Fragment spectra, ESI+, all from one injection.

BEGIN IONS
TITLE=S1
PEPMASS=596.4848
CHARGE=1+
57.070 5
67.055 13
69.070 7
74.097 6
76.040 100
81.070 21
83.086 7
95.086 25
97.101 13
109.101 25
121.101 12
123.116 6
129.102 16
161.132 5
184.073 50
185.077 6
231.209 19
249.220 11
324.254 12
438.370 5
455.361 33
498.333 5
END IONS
By mass alone: 129.102 C6H13N2O+, 121.101 C9H13+, 109.101 C8H13+, 97.101 C7H13+, 95.086 C7H11+, 83.086 C6H11+, 81.070 C6H9+, 76.040 C2H6NO2+, 74.097 C4H12N+, 69.070 C5H9+, 67.055 C5H7+, 57.070 C4H9+. It comes off at 1552 s.

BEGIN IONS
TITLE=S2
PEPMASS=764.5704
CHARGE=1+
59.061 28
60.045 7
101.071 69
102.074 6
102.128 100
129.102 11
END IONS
By mass alone: 102.128 C6H16N+, 101.071 C4H9N2O+, 60.045 C2H6NO+, 59.061 C2H7N2+. It comes off at 1553 s.

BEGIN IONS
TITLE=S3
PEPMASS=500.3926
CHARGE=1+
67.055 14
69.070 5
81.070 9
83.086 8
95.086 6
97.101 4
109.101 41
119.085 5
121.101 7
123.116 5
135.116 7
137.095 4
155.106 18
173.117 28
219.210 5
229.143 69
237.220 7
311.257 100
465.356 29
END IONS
Likely formula C28H50O6 ([M+NH4]+, ion C28H54NO6+). Class: Glycerolipids. Estimated probability 0.97. It comes off at 1554 s.
Annotated peaks: m/z 67.055 C5H7+; m/z 69.070 C5H9+; m/z 81.070 C6H9+; m/z 83.086 C6H11+; m/z 95.086 C7H11+; m/z 97.101 C7H13+; m/z 109.101 C8H13+; m/z 119.085 C9H11+; m/z 121.101 C9H13+; m/z 135.116 C10H15+; m/z 137.095 C9H13O+; m/z 155.106 C9H15O2+; m/z 173.117 C9H17O3+; m/z 219.210 C16H27+; m/z 229.143 C12H21O4+; m/z 237.220 C16H29O+; m/z 311.257 C19H35O3+; m/z 465.356 C28H49O5+ (H2O + NH3 lost)

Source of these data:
Organism or sample type: Roseibacterium elongatum
Instrument: Q Exactive Plus
Preparation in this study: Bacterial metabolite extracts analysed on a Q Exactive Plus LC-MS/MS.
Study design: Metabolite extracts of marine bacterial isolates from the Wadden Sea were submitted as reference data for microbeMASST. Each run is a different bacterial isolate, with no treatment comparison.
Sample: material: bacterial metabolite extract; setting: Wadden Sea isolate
Study: microbeMASST submission MPI Bremen
MassIVE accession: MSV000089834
